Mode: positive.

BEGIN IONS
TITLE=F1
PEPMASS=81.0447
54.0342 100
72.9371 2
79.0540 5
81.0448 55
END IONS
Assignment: Ion C4H5N2+, likely [M+H]+ of C4H4N2; structure open. Confidence 0.75.
Peak assignments: 81.0448 = C4H5N2+ (precursor); 54.0342 = C3H4N+
Structure candidates for C4H4N2 [M+H]+, most likely first: Pyrazine, c1cnccn1 28%; Pyrimidine, c1cncnc1 16%; Pyridazine, c1ccnnc1 5%; something else 51%

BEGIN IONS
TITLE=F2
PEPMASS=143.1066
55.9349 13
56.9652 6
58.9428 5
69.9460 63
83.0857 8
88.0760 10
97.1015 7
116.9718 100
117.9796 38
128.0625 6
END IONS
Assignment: Ion C8H15O2+, likely [M+H]+ of C8H14O2; structure open. Some main peaks are unassigned, so the spectrum may be mixed.

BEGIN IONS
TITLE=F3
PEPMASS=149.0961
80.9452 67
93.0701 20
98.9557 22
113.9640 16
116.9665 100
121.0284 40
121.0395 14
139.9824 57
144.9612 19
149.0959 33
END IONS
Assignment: Tentative composition C10H13O+. Some main peaks are unassigned, so the spectrum may be mixed.

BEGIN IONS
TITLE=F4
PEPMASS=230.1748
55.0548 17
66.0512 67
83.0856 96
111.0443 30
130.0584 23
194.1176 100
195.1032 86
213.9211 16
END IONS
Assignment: Tentative composition C12H24NO3+. Some main peaks are unassigned, so the spectrum may be mixed.

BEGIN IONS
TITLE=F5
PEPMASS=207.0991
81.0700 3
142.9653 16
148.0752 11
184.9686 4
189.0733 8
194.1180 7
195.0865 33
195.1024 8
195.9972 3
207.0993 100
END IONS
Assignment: Small ions: 81.0700 C6H9+. No formula scored well. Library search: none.

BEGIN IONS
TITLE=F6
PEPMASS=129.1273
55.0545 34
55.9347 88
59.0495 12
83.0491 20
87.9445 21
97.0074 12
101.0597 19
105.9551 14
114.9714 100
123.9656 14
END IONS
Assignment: The ion is C8H17O+. Some main peaks are unassigned, so the spectrum may be mixed.

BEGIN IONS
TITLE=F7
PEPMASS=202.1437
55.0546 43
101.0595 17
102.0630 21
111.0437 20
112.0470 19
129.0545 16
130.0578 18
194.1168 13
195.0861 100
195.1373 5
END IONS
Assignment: Tentative composition C10H20NO3+. Some main peaks are unassigned, so the spectrum may be mixed.

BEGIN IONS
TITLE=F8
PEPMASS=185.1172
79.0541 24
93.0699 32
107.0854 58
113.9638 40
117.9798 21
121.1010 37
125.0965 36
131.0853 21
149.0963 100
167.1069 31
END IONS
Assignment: Ion C10H17O3+, likely [M+H]+ of C10H16O3; structure open. Confidence 0.89.
Peak assignments: 167.1069 = C10H15O2+; 149.0963 = C10H13O+; 131.0853 = C10H11+; 125.0965 = C8H13O+; 121.1010 = C9H13+; 107.0854 = C8H11+; 93.0699 = C7H9+; 79.0541 = C6H7+
Structure candidates for C10H16O3 [M+H]+, most likely first: 3-isopropenyl-6-oxoheptanoic acid, C=C(C)C(CCC(C)=O)CC(=O)O 16%; CC(=O)CCCCC1CCC(=O)O1 (in silico) 8%; something else 76%
